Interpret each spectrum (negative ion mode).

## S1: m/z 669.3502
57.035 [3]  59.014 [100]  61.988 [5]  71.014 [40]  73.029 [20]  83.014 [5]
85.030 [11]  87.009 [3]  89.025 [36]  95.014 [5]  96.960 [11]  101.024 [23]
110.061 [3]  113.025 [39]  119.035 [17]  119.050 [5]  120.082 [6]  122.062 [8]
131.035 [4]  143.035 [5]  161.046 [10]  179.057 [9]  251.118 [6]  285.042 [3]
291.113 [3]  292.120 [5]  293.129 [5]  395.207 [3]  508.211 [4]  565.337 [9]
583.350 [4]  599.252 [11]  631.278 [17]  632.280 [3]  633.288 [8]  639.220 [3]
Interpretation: Ion formula probably C34H53O13-. Confidence 0.85. CE 27.5.
Annotated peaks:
  59.014 = C2H3O2-
  71.014 = C3H3O2-
  73.029 = C3H5O2-
  83.014 = C4H3O2-
  85.030 = C4H5O2-
  89.025 = C3H5O3-
  95.014 = C5H3O2-
  101.024 = C4H5O3-
  113.025 = C5H5O3-
  119.035 = C4H7O4-
  119.050 = C8H7O-
  131.035 = C5H7O4-
  143.035 = C6H7O4-
  161.046 = C6H9O5-
  179.057 = C6H11O6-
  565.337 = C31H49O9-

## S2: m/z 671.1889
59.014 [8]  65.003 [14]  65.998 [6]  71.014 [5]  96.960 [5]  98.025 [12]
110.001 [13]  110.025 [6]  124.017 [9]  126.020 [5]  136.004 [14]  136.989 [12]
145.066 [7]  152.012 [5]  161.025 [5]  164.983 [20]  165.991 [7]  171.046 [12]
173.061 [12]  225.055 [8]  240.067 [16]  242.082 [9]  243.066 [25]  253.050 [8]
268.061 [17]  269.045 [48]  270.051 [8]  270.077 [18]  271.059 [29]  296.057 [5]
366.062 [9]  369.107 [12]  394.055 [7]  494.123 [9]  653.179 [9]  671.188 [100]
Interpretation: Losses from the precursor: H2O to 653.179. Low-mass fragments fit 126.020 C5H4NO3-, 110.025 C5H4NO2-, 98.025 C4H4NO2-, 71.014 C3H3O2-, 59.014 C2H3O2-. CE 27.5.

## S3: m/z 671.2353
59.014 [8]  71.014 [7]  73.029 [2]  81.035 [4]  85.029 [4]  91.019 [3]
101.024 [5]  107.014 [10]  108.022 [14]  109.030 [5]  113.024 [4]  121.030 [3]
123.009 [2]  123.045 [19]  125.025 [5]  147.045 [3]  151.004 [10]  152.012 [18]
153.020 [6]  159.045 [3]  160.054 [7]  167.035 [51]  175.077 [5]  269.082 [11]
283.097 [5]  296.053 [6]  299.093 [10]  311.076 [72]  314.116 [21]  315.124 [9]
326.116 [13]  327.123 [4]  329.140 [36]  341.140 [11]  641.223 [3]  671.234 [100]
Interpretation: Likely formula C34H40O14 ([M-H]-, ion C34H39O14-). Confidence 0.99. CE 27.5.
Annotated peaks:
  59.014 = C2H3O2-
  71.014 = C3H3O2-
  81.035 = C5H5O-
  85.029 = C4H5O2-
  101.024 = C4H5O3-
  108.022 = C6H4O2-•
  109.030 = C6H5O2-
  113.024 = C5H5O3-
  121.030 = C7H5O2-
  123.045 = C7H7O2-
  125.025 = C6H5O3-
  152.012 = C7H4O4-•
  153.020 = C7H5O4-
  167.035 = C8H7O4-
  175.077 = C11H11O2-
  269.082 = C16H13O4-
  283.097 = C17H15O4-
  299.093 = C17H15O5-
  314.116 = C18H18O5-•
  315.124 = C18H19O5-
  326.116 = C19H18O5-•
  329.140 = C19H21O5-
  341.140 = C20H21O5-
  641.223 = C33H37O13- (CH2O lost)
  671.234 = C34H39O14- (precursor)

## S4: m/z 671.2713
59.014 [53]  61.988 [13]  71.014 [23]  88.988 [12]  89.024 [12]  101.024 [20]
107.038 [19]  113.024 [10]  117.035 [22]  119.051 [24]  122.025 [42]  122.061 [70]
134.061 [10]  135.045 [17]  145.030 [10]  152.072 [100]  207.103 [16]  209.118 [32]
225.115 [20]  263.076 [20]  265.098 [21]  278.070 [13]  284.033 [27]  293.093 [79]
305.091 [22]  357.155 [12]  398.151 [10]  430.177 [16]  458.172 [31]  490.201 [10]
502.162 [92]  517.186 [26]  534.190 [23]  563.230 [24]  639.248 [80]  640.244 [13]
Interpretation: Low-mass fragments fit 152.072 C8H10NO2-, 122.061 C7H8NO-, 113.024 C5H5O3-, 101.024 C4H5O3-, 89.024 C3H5O3-, 71.014 C3H3O2-, 59.014 C2H3O2-. CE 27.5.

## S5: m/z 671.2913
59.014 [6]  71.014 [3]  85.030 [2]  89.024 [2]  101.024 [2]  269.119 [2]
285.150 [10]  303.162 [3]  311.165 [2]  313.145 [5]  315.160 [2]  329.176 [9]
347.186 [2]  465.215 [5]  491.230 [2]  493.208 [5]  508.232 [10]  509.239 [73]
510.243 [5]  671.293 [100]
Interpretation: [M-H]- of C32H48O15; a weak lead is CC(O)Cc1cc2c(c(O)c1OC1OC(CO)C(O)C(O)C1O)C1(C)CCC(OC3OC(CO)C(O)C(O)C3O)C(C)(C)C1CC2=O or something close to it. Class: Prenol lipids. Confidence 0.52. CE 27.5.
Ranked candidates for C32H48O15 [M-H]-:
  CC(O)Cc1cc2c(c(O)c1OC1OC(CO)C(O)C(O)C1O)C1(C)CCC(OC3OC(CO)C(O)C(O)C3O)C(C)(C)C1CC2=O, p=36%
  CC(O)Cc1cc2c(c(O)c1OC1OC(CO)C(O)C(O)C1OC1OC(CO)C(O)C(O)C1O)C1(C)CCC(O)C(C)(C)C1CC2=O, p=3%
  none of these, p=61%
Annotated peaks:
  59.014 = C2H3O2-
  71.014 = C3H3O2-
  285.150 = C18H21O3-
  313.145 = C19H21O4-
  329.176 = C20H25O4-
  465.215 = C24H33O9-
  493.208 = C25H33O10-
  508.232 = C26H36O10-•
  509.239 = C26H37O10-
  671.293 = C32H47O15- (precursor)

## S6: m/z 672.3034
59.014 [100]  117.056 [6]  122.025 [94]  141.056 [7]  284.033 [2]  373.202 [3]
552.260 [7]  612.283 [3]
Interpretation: Ion formula probably C35H46NO12-. Confidence 0.67. CE 27.5.
Ranked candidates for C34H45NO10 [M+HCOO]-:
  C=C1CC(OC(C)=O)C(OC(=O)c2cccnc2)C(C)(C)C=CC(C)C(=O)C2(OC(C)=O)CC(C)C(OC(=O)C(C)C)C2C1O, p=12%
  C=C1CC(OC(C)=O)C(OC(=O)c2cccnc2)C(C)(C)C=CC(C)C(=O)C2(O)CC(C)C(OC(=O)C(C)C)C2C1OC(C)=O, p=6%
  none of these, p=82%
Annotated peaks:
  59.014 = C2H3O2-
  117.056 = C5H9O3-
  122.025 = C6H4NO2-
  141.056 = C7H9O3-
  552.260 = C31H38NO8-

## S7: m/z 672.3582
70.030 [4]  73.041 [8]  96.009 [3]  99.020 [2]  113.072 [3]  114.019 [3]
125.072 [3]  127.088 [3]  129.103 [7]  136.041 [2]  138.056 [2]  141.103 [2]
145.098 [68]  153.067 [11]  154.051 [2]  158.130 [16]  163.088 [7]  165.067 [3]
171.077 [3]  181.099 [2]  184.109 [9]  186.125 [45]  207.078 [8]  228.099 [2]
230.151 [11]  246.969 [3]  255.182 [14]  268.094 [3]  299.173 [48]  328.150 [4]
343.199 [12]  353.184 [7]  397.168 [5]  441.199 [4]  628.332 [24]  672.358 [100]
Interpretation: Ion formula probably C29H50N7O11-. Confidence 0.58. CE 27.5.
Annotated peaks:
  70.030 = C3H4NO-
  73.041 = C2H5N2O-
  96.009 = C4H2NO2-
  113.072 = C5H9N2O-
  114.019 = C4H4NO3-
  125.072 = C6H9N2O-
  129.103 = C6H13N2O-
  145.098 = C6H13N2O2-
  153.067 = C7H9N2O2-
  158.130 = C7H16N3O-
  163.088 = C9H11N2O-
  171.077 = C7H11N2O3-
  184.109 = C8H14N3O2-
  186.125 = C8H16N3O2-
  207.078 = C10H11N2O3-
  230.151 = C10H20N3O3-
  255.182 = C12H23N4O2-
  299.173 = C13H23N4O4-
  353.184 = C16H25N4O5-
  397.168 = C12H25N6O9-
  441.199 = C19H29N4O8-
  628.332 = C27H46N7O10- (C2H4O lost)
  672.358 = C29H50N7O11- (precursor)

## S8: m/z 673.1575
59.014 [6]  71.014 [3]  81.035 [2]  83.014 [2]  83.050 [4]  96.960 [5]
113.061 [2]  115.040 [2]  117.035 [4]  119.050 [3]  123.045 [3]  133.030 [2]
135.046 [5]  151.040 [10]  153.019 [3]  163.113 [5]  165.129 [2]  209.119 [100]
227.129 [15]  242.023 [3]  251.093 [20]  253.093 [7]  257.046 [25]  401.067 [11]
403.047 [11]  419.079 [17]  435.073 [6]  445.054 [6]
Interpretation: Formula candidates: C35H29O14- (score 0.72, explains 93%). Top candidate: [M-H]- of C35H30O14. If C35H29O14-: peaks explained: 435.073 C23H15O9-, 419.079 C23H15O8-, 401.067 C23H13O7-, 257.046 C14H9O5-, 251.093 C13H15O5-, 209.119 C12H17O3-, 163.113 C11H15O-, 151.040 C8H7O3-, 135.046 C8H7O2-, 83.050 C5H7O-, 59.014 C2H3O2-. CE 27.5.

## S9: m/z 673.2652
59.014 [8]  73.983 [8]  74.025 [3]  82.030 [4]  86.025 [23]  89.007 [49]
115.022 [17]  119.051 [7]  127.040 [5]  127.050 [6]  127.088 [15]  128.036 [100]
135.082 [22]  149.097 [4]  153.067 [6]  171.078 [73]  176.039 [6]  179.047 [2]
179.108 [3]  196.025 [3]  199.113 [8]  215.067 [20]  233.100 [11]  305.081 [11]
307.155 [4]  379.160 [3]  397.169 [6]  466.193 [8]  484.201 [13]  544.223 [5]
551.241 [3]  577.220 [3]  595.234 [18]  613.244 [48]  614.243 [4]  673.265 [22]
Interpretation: Losses from the precursor: C2H4O2 to 613.244. Low-mass fragments fit 171.078 C7H11N2O3-, 153.067 C7H9N2O2-, 135.082 C9H11O-, 128.036 C5H6NO3-, 127.088 C6H11N2O-, 127.040 C6H7O3-, 86.025 C3H4NO2-, 59.014 C2H3O2-. CE 27.5.

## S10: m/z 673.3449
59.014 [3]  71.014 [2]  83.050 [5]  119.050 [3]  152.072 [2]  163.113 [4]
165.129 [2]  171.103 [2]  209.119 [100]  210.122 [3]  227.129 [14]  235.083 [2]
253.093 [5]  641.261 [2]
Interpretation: Likely the lipid MGDG 24:4;O4 (C33H54O14, [M-H]-). Confidence 0.75. CE 27.5.
Annotated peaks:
  83.050 = C5H7O-
  163.113 = C11H15O-
  209.119 = C12H17O3-
  227.129 = C12H19O4-
  253.093 = C9H17O8-

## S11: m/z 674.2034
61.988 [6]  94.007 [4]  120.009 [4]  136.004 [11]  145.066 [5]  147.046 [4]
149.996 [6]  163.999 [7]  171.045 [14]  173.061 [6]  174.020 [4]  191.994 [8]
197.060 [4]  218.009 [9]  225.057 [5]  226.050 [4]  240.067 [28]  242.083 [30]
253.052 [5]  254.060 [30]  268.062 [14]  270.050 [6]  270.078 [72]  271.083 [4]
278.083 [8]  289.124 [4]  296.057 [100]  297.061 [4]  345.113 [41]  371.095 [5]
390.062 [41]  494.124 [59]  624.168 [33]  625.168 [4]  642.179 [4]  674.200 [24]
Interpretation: Formula candidates: C39H32NO10- (score 0.31, explains 97%). CE 27.5.

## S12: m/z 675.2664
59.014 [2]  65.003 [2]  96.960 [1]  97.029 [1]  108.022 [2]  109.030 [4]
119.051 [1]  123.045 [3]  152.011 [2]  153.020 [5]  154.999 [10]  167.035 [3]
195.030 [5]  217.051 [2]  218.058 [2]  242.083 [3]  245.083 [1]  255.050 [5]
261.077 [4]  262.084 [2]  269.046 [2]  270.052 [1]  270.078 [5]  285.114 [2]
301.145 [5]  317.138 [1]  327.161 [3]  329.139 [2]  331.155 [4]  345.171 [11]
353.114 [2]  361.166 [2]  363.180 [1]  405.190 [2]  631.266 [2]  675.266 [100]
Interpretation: Ion formula probably C34H43O14-. Confidence 0.80. CE 27.5.
Annotated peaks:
  59.014 = C2H3O2-
  65.003 = C4HO-
  97.029 = C5H5O2-
  108.022 = C6H4O2-•
  109.030 = C6H5O2-
  119.051 = C8H7O-
  123.045 = C7H7O2-
  152.011 = C7H4O4-•
  153.020 = C7H5O4-
  167.035 = C8H7O4-
  195.030 = C9H7O5-
  217.051 = C12H9O4-
  218.058 = C12H10O4-•
  245.083 = C14H13O4-
  261.077 = C14H13O5-
  262.084 = C14H14O5-•
  269.046 = C15H9O5-
  285.114 = C17H17O4-
  301.145 = C18H21O4-
  327.161 = C20H23O4-
  329.139 = C19H21O5-
  331.155 = C19H23O5-
  345.171 = C20H25O5-
  361.166 = C20H25O6-
  675.266 = C34H43O14- (precursor)

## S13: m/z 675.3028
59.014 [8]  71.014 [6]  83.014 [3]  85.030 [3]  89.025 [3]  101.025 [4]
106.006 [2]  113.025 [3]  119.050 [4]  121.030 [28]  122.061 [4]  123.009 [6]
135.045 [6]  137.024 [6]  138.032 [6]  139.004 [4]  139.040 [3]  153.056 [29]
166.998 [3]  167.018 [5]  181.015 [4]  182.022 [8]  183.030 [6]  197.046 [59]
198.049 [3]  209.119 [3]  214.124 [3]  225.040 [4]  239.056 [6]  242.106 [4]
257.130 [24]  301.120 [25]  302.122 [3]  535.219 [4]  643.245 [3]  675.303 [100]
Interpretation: Ion formula probably C35H47O13-. Confidence 0.82. CE 27.5.
Annotated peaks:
  59.014 = C2H3O2-
  71.014 = C3H3O2-
  83.014 = C4H3O2-
  85.030 = C4H5O2-
  89.025 = C3H5O3-
  101.025 = C4H5O3-
  113.025 = C5H5O3-
  119.050 = C8H7O-
  121.030 = C7H5O2-
  135.045 = C8H7O2-
  137.024 = C7H5O3-
  139.040 = C7H7O3-
  153.056 = C8H9O3-
  181.015 = C8H5O5-
  182.022 = C8H6O5-•
  183.030 = C8H7O5-
  197.046 = C9H9O5-
  209.119 = C12H17O3-
  225.040 = C10H9O6-
  239.056 = C11H11O6-
  535.219 = C27H35O11-
  675.303 = C35H47O13- (precursor)

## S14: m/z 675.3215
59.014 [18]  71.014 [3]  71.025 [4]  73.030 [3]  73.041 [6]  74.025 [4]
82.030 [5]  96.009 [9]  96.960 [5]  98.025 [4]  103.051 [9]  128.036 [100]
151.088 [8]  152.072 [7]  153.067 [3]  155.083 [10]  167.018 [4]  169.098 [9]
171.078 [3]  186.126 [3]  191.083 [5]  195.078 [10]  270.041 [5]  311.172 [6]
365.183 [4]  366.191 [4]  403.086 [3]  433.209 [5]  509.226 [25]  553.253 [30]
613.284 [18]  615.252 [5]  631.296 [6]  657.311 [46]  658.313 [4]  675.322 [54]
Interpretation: Losses from the precursor: H2O to 657.311. Low-mass fragments fit 169.098 C8H13N2O2-, 155.083 C7H11N2O2-, 152.072 C8H10NO2-, 151.088 C8H11N2O-, 128.036 C5H6NO3-, 103.051 C3H7N2O2-, 96.009 C4H2NO2-, 73.041 C2H5N2O-, 59.014 C2H3O2-. Formula candidates: C37H47N4O6S- (score 0.14, explains 100%). CE 27.5.

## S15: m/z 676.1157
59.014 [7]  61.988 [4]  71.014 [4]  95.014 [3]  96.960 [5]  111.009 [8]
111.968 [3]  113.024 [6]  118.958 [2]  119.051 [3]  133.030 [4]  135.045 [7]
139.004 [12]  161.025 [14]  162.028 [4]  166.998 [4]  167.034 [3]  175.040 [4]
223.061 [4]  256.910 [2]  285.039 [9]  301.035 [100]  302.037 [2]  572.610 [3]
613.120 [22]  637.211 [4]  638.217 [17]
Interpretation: Low-mass fragments fit 113.024 C5H5O3-, 111.009 C5H3O3-, 59.014 C2H3O2-. CE 27.5.

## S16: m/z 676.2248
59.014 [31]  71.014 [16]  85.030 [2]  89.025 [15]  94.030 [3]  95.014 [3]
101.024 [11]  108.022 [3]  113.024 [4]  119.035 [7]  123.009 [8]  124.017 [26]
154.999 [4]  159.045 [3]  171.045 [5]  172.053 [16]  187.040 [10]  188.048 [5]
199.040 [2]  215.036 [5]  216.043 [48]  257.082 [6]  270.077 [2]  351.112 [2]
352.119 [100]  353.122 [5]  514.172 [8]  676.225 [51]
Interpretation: Likely formula C32H39NO15 ([M-H]-, ion C32H38NO15-). Confidence 0.77. CE 27.5.
Annotated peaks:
  59.014 = C2H3O2-
  71.014 = C3H3O2-
  89.025 = C3H5O3-
  101.024 = C4H5O3-
  113.024 = C5H5O3-
  119.035 = C4H7O4-
  124.017 = C6H4O3-•
  171.045 = C11H7O2-
  172.053 = C11H8O2-•
  187.040 = C11H7O3-
  215.036 = C12H7O4-
  216.043 = C12H8O4-•
  257.082 = C15H13O4-
  352.119 = C20H18NO5-
  514.172 = C26H28NO10-
  676.225 = C32H38NO15- (precursor)

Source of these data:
Species named by the depositors: Scutellaria barbata
MS platform: Q Exactive
Project: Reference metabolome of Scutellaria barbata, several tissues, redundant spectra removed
